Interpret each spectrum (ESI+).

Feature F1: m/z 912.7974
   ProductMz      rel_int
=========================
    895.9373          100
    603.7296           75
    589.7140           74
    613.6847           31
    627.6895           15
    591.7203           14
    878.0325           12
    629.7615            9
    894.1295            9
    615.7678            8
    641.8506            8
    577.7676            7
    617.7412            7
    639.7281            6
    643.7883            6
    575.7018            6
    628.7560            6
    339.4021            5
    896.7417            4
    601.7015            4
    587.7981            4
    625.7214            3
Ion formula probably C58H106NO6+. Elutes at 71.1 min.

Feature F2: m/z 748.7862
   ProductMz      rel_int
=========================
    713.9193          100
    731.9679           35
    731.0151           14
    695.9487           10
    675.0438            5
Ion formula probably C50H102NO2+. A better scan would help confirm this. Some main peaks are unassigned, so the spectrum may be mixed. Elutes at 71.1 min.

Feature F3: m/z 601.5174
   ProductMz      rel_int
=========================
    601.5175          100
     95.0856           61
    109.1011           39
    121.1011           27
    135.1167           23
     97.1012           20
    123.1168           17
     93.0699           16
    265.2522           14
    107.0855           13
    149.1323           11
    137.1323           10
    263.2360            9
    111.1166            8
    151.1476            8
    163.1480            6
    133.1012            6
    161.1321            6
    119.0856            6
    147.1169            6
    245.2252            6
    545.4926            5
Ion C39H69O4+, likely [M+H-H2O]+ of C39H70O5; structure open. Elutes at 71.1 min.
Fragment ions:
  m/z 93.0699 C7H9+
  m/z 95.0856 C7H11+
  m/z 97.1012 C7H13+
  m/z 107.0855 C8H11+
  m/z 109.1011 C8H13+
  m/z 111.1166 C8H15+
  m/z 119.0856 C9H11+
  m/z 121.1011 C9H13+
  m/z 123.1168 C9H15+
  m/z 133.1012 C10H13+
  m/z 135.1167 C10H15+
  m/z 137.1323 C10H17+
  m/z 147.1169 C11H15+
  m/z 149.1323 C11H17+
  m/z 151.1476 C11H19+
  m/z 161.1321 C12H17+
  m/z 163.1480 C12H19+
  m/z 245.2252 C18H29+
  m/z 263.2360 C18H31O+
  m/z 265.2522 C18H33O+
  m/z 545.4926 C36H65O3+
  m/z 601.5175 precursor

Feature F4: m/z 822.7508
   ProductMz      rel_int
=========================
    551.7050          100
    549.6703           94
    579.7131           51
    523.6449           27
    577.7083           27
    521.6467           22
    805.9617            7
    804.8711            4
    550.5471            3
The ion is C51H100NO6+. A better scan would help confirm this. Elutes at 71.1 min.

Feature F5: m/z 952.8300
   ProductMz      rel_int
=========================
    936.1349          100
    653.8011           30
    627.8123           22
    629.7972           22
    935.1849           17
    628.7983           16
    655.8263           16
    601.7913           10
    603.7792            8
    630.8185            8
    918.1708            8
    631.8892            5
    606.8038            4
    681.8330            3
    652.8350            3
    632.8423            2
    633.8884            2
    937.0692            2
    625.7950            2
Ion formula probably C61H110NO6+. Some main peaks are unassigned, so the spectrum may be mixed. Elutes at 71.2 min.

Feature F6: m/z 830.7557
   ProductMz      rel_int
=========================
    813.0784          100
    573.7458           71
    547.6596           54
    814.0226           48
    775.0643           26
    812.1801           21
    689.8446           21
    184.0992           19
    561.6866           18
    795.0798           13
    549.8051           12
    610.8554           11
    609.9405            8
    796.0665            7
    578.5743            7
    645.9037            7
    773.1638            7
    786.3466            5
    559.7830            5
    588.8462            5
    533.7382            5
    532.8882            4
Ion formula probably C53H100NO5+. A better scan would help confirm this. Elutes at 71.2 min.

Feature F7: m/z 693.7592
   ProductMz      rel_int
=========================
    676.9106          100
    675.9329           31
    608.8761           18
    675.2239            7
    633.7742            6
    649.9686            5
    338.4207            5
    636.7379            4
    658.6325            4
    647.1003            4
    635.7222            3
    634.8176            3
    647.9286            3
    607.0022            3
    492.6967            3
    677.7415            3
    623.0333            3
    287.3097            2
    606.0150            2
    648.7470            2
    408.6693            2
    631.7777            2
Likely inorganic or metal-containing ion. Elutes at 71.2 min.

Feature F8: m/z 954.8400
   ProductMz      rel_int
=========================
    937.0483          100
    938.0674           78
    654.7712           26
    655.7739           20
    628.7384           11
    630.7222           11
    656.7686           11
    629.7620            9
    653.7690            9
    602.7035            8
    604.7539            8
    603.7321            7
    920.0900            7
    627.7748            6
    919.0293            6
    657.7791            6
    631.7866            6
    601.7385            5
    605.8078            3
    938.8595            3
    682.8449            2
Ion formula probably C61H112NO6+. A better scan would help confirm this. Some main peaks are unassigned, so the spectrum may be mixed. Elutes at 71.2 min.

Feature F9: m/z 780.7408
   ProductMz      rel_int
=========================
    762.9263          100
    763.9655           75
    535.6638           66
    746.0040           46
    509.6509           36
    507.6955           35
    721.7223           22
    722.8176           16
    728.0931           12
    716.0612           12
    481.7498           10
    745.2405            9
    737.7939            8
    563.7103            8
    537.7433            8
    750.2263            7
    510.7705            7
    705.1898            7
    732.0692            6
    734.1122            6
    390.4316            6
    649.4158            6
Ion formula probably C49H98NO5+. A better scan would help confirm this. Elutes at 71.2 min.

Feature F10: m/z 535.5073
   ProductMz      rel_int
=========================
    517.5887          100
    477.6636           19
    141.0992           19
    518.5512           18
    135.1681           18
Likely inorganic or metal-containing ion. Elutes at 71.3 min.

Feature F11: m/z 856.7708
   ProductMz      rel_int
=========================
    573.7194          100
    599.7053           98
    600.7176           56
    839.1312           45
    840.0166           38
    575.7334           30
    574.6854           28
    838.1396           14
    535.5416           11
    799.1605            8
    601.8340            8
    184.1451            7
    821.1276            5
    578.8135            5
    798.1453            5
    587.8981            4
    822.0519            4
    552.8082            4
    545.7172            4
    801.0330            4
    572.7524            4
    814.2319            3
Ion formula probably C55H102NO5+. A better scan would help confirm this. Elutes at 71.3 min.

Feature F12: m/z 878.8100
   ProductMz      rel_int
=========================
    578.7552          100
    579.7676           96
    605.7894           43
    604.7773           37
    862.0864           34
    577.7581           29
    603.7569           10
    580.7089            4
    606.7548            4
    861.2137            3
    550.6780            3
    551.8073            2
Ion formula probably C55H106NO6+. The selected precursor is its M+2 isotope peak. Elutes at 71.3 min.

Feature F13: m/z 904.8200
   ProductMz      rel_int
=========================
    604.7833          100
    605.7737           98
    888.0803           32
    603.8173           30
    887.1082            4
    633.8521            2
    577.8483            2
Ion formula probably C57H108NO6+. The selected precursor is its M+2 isotope peak. Elutes at 71.4 min.

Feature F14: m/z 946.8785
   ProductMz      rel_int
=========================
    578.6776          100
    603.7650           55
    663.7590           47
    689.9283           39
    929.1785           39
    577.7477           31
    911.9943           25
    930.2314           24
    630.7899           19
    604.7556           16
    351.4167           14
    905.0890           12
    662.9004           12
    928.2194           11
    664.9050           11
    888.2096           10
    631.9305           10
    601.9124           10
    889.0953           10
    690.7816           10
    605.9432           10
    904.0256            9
Ion formula probably C60H116NO6+. Elutes at 71.5 min.

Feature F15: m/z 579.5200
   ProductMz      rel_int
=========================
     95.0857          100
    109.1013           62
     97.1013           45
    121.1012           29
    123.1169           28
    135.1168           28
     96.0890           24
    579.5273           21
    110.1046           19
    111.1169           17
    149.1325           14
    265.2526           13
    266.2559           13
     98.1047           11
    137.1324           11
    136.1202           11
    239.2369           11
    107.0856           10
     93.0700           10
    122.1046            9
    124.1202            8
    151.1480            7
Small ions: 151.1480 C11H19+, 149.1325 C11H17+, 137.1324 C10H17+, 135.1168 C10H15+, 123.1169 C9H15+, 121.1012 C9H13+, 111.1169 C8H15+, 109.1013 C8H13+, 107.0856 C8H11+, 97.1013 C7H13+, 95.0857 C7H11+, 93.0700 C7H9+. Ranked ion formulas (unconfirmed): C34H67N4O3+ (72% of fragment height). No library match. Elutes at 71.5 min.

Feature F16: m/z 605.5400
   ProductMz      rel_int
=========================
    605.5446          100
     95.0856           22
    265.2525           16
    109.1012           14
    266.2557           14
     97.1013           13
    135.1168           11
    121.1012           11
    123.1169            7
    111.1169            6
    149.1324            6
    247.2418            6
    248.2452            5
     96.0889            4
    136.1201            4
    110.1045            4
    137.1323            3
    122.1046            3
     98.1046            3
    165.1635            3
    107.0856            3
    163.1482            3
Ion formula probably C39H71O4+. Elutes at 71.5 min.

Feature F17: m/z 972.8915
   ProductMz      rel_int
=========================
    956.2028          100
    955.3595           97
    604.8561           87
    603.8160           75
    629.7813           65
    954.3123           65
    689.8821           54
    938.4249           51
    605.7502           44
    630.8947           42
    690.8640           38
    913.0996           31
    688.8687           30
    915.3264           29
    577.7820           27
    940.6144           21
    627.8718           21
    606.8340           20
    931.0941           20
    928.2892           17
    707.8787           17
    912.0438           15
Ion formula probably C62H118NO6+. Elutes at 71.6 min.

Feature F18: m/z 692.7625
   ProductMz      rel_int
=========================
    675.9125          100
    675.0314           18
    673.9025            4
Likely inorganic or metal-containing ion. A better scan would help confirm this. Elutes at 71.6 min.

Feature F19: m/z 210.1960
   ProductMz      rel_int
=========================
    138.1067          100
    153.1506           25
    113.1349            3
The ion is C12H24N3+. A better scan would help confirm this. Some main peaks are unassigned, so the spectrum may be mixed. Elutes at 71.7 min.

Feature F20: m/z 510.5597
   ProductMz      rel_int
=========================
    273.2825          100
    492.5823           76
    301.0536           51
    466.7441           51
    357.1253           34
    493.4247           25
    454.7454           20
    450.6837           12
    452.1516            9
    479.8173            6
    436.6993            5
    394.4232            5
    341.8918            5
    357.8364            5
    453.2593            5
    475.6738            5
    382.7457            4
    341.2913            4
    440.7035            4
The ion is C34H72NO+. A better scan would help confirm this. Elutes at 71.7 min.

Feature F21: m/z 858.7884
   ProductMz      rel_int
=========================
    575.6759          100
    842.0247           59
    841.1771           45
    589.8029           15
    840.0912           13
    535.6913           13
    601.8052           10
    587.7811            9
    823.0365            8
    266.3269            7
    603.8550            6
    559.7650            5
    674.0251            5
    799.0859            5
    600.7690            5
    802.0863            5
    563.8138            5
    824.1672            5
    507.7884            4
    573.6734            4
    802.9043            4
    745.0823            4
Ion formula probably C55H104NO5+. A better scan would help confirm this. Elutes at 71.7 min.

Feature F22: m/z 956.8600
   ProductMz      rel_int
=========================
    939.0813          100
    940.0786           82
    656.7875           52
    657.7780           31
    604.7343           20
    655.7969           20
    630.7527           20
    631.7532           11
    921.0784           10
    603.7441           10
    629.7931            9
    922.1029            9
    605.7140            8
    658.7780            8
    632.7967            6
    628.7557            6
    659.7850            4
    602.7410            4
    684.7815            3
Ion formula probably C61H114NO6+. Some main peaks are unassigned, so the spectrum may be mixed. Elutes at 71.7 min.

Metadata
Species: Homo sapiens
MS platform: LTQ Orbitrap Velos
Preparation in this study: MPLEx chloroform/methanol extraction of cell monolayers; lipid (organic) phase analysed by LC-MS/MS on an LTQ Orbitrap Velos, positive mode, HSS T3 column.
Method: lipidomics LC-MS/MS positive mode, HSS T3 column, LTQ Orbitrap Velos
Time: 12 h
Treatment: icMERS-CoV infection
Material: primary human airway epithelial cells
Study: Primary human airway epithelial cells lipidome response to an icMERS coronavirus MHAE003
